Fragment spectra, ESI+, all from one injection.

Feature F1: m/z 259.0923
84.044 100 C4H6NO+
102.055 17 C4H8NO2+
105.110 5
130.050 50 C5H8NO3+
148.060 29 C5H10NO4+
167.082 5 C8H11N2O2+ (loss of C2H4O4)
195.077 10 C9H11N2O3+ (loss of CH2O2 + H2O)
213.086 9
241.082 33 C10H13N2O5+ (loss of H2O)
259.094 18 C10H15N2O6+ precursor
Result: [M+H-H2O]+ of C10H16N2O7; a weak lead is Glu-glu, NC(CCC(=O)O)C(=O)NC(CCC(=O)O)C(=O)O or something close to it. Likely class: Carboxylic acids and derivatives. The spectrum may be mixed. Elutes at 0.9 min. Energy setting: 32.
Structure candidates, most likely first: Glu-glu, NC(CCC(=O)O)C(=O)NC(CCC(=O)O)C(=O)O as [M+H-H2O]+: 0.34 | PyroGlu-Glu, O=C(O)CCC(NC(=O)C1CCC(=O)N1)C(=O)O as [M+H]+: 0.17 | .gamma.-Glutamyl-L-glutamic Acid, NC(CCC(=O)NC(CCC(=O)O)C(=O)O)C(=O)O as [M+H-H2O]+: 0.08 | something else: 0.41

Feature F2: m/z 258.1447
84.045 22 C4H6NO+
84.081 16 C5H10N+
104.107 100 C5H14NO+
125.000 14
129.102 35 C6H13N2O+
130.051 9 C5H8NO3+
130.086 9 C6H12NO2+
147.113 7 C6H15N2O2+
184.074 12 C9H12O4+•
240.138 10
Result: Ion formula probably C11H20N3O4+. The spectrum may be mixed. Elutes at 0.9 min. Energy setting: 32.
Structure candidates for C11H19N3O4 [M+H]+, most likely first: PyroGlu-Lys, NCCCCC(NC(=O)C1CCC(=O)N1)C(=O)O: 0.30 | something else: 0.70

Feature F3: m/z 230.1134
70.065 8 C4H8N+
87.055 8 C3H7N2O+
116.071 29 C5H10NO2+
125.071 12 C6H9N2O+
171.076 42 C7H11N2O3+ (loss of C2H5NO)
195.077 39 C9H11N2O3+ (loss of H2O + NH3)
196.060 100
212.103 7 C9H14N3O3+ (loss of H2O)
213.087 38 C9H13N2O4+ (loss of NH3)
Result: The ion is C9H16N3O4+. Likely class: Carboxylic acids and derivatives. Elutes at 0.9 min. Energy setting: 32.

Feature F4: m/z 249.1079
74.060 47 C3H8NO+
84.044 38 C4H6NO+
102.055 34 C4H8NO2+ (*CCC(N)C(=O)O)
120.066 100 C4H10NO3+ (*NC(C(=O)O)C(C)O)
130.050 21 C5H8NO3+ (*C(=O)CCC(N)C(=O)O)
148.060 20 C5H10NO4+ (*C(=O)NC(C(=O)O)C(C)O)
186.075 12
231.098 28 C9H15N2O5+ (loss of H2O)
232.080 10
249.107 37 C9H17N2O6+ precursor
Result: Likely gamma-glutamylthreonine, CC(O)C(NC(=O)CCC(N)C(=O)O)C(=O)O (C9H16N2O6, [M+H]+). Likely class: Carboxylic acids and derivatives. Elutes at 0.9 min. Energy setting: 32.
Structure candidates for C9H16N2O6 [M+H]+, most likely first: gamma-glutamylthreonine, CC(O)C(NC(=O)CCC(N)C(=O)O)C(=O)O: 0.77 | something else: 0.23

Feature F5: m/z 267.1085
74.060 34 C3H8NO+
84.045 39 C4H6NO+
110.072 48 C5H8N3+
134.033 100
135.035 75
156.077 35 C6H10N3O2+
175.120 22
176.080 18
221.103 50 C10H13N4O2+ (loss of CH2O2)
249.098 59 C11H13N4O3+ (loss of H2O)
Result: C11H15N4O4+; most likely C11H14N4O4 as [M+H]+. No structure assigned. Likely class: Carboxylic acids and derivatives. The spectrum may be mixed. Elutes at 0.9 min. Energy setting: 32.

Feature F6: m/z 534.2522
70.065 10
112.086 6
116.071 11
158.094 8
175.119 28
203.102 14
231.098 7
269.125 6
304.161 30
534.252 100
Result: Small ions: 116.071 C5H10NO2+, 70.065 C4H8N+. Often a marker: 70.065 (proline immonium); isomers are possible. No confident formula. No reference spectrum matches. Elutes at 0.9 min. Energy setting: 32.

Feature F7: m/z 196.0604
70.065 9
81.034 1 C5H5O+
110.024 9 C5H4NO2+ (loss of C4H6O2)
122.061 1 C7H8NO+ (loss of C2H2O3)
126.075 2
136.039 2 C7H6NO2+ (loss of C2H4O2)
140.071 1 C7H10NO2+ (loss of C2O2)
150.055 8 C8H8NO2+ (loss of CH2O2)
168.065 1 C8H10NO3+ (loss of CO)
196.060 100 C9H10NO4+ precursor
Result: The ion is C9H10NO4+. Possibly formed in the source. Elutes at 0.9 min. Energy setting: 32.

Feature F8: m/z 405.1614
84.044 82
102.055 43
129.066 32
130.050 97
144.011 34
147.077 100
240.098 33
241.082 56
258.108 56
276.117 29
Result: Small ions: 147.077 C5H11N2O3+, 130.050 C5H8NO3+, 129.066 C5H9N2O2+, 102.055 C4H8NO2+, 84.044 C4H6NO+. Often a marker: 84.044 (glutamate or glutamine fragment); isomers are possible. No confident formula. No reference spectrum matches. Elutes at 0.9 min. Energy setting: 32.

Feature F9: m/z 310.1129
72.081 55 C4H10N+
84.081 23 C5H10N+
88.039 36 C3H6NO2+
110.071 41
118.086 100 C5H12NO2+
129.103 15
136.076 51 C8H10NO+
165.054 16 C9H9O3+
182.081 16 C9H12NO3+
195.086 21 C7H15O6+
Result: C11H20NO9+; most likely C11H19NO9 as [M+H]+. No structure assigned. A better scan would help confirm this. Elutes at 0.9 min. Energy setting: 32.
Structure candidates for C11H19NO9 [M+H]+, most likely first: N-acetylneuraminate, CC(=O)NC1C(O)CC(O)(C(=O)O)OC1C(O)C(O)CO: 0.30 | Aceneuramic acid, CC(=O)NC(C(O)CC(=O)C(=O)O)C(O)C(O)C(O)CO: 0.15 | CC(=O)NC1C(O)CC2(OC1C(O)C(O)CO)OC2(O)O: 0.06 | CC(=O)NC(C(O)C(O)CO)C1OC(O)(C(=O)O)CC1O: 0.04 | something else: 0.45

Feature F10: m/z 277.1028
84.044 89 C4H6NO+
102.055 30 C4H8NO2+
110.072 13
130.050 75 C5H8NO3+
148.061 100 C5H10NO4+
214.070 10 C9H12NO5+ (loss of CH5NO2)
241.082 36 C10H13N2O5+ (loss of 2 H2O)
259.093 40 C10H15N2O6+ (loss of H2O)
260.076 10 C10H14NO7+ (loss of NH3)
277.105 18 C10H17N2O7+ precursor
Result: [M+H]+ of C10H16N2O7; a weak lead is Glu-glu, NC(CCC(=O)O)C(=O)NC(CCC(=O)O)C(=O)O or something close to it. Likely class: Carboxylic acids and derivatives. Elutes at 1.0 min. Energy setting: 32.
Structure candidates for C10H16N2O7 [M+H]+, most likely first: Glu-glu, NC(CCC(=O)O)C(=O)NC(CCC(=O)O)C(=O)O: 0.64 | .gamma.-Glutamyl-L-glutamic Acid, NC(CCC(=O)NC(CCC(=O)O)C(=O)O)C(=O)O: 0.03 | something else: 0.33

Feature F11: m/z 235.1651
72.081 81 C4H10N+
84.044 37 C4H6NO+
84.081 24 C5H10N+
102.055 34 C4H8NO2+
110.071 38
118.086 100 C5H12NO2+
130.050 25
195.088 25
207.111 32
216.995 21
Result: Ion formula probably C10H23N2O4+. Elutes at 1.0 min. Energy setting: 32.

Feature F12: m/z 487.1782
84.045 21 C4H6NO+
110.072 100 C5H8N3+
126.055 23 C6H8NO2+
138.066 16 C6H8N3O+
147.077 22 C5H11N2O3+
284.134 84 C10H22NO8+
302.044 20
Result: Ion formula probably C18H27N6O10+. Elutes at 1.0 min. Energy setting: 32.

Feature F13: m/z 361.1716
72.081 27 C4H10N+
74.060 25 C3H8NO+
84.044 100 C4H6NO+
84.081 52 C5H10N+
102.055 21 C4H8NO2+
110.072 73 C5H8N3+
118.086 44 C5H12NO2+
129.102 41 C6H13N2O+
204.119 28
244.092 23 C9H14N3O5+
Result: C14H25N4O7+; most likely C14H24N4O7 as [M+H]+. No structure assigned. A better scan would help confirm this. Elutes at 1.0 min. Energy setting: 32.

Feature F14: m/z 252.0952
72.081 10 C4H10N+
110.071 11 C5H8N3+
138.015 5
155.043 87 C4H8N2NaO3+ (loss of C5H7NO)
252.095 100 C9H15N3NaO4+ precursor
Result: [M+Na]+ of C9H15N3O4; probably prolylasparagine, NC(=O)CC(NC(=O)C1CCCN1)C(=O)O or a near isomer. The spectrum may be mixed. Elutes at 1.0 min. Energy setting: 32.
Structure candidates for C9H15N3O4 [M+Na]+, most likely first: prolylasparagine, NC(=O)CC(NC(=O)C1CCCN1)C(=O)O: 0.73 | something else: 0.27

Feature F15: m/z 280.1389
72.081 19 C4H10N+
126.091 12 C7H12NO+
144.102 13 C7H14NO2+
172.097 11 C8H14NO3+
184.097 10 C9H14NO3+ (loss of C2H8O4)
198.112 34 C10H16NO3+ (loss of CH6O4)
216.123 78 C10H18NO4+ (loss of CH2O2 + H2O)
244.118 74 C11H18NO5+ (loss of 2 H2O)
262.128 100 C11H20NO6+ (loss of H2O)
280.141 13 C11H22NO7+ precursor
Result: [M+H]+ of C11H21NO7; a weak lead is CC(C)C(NC(C=O)C(O)C(O)C(O)CO)C(=O)O or something close to it. Likely class: Carboxylic acids and derivatives. Elutes at 1.0 min. Energy setting: 32.
Structure candidates for C11H21NO7 [M+H]+, most likely first: CC(C)C(NC(C=O)C(O)C(O)C(O)CO)C(=O)O: 0.43 | N-(1-deoxy-fructopyranos-1-yl)-valine betaine, CC(C)C(NCC1(O)OCC(O)C(O)C1O)C(=O)O: 0.07 | CC(C)C(N)C(=O)OCC1(O)OC(CO)C(O)C1O: 0.05 | something else: 0.45

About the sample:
Sample origin: Homo sapiens
Instrument: Thermo Q Exactive HF-X Orbitrap
Study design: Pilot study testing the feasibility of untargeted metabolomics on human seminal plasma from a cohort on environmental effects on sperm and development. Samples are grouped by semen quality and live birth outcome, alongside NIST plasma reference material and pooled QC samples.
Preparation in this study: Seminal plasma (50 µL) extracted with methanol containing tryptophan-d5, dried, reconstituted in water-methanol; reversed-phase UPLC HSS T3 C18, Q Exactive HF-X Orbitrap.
Sample: clinical group: normal semen quality; material: seminal plasma; birth outcome: Not-live birth; chromatography: Reversed phase; Acquity UPLC HSS T3 C18 (100 x 2.1mm, 1.8um)
Study: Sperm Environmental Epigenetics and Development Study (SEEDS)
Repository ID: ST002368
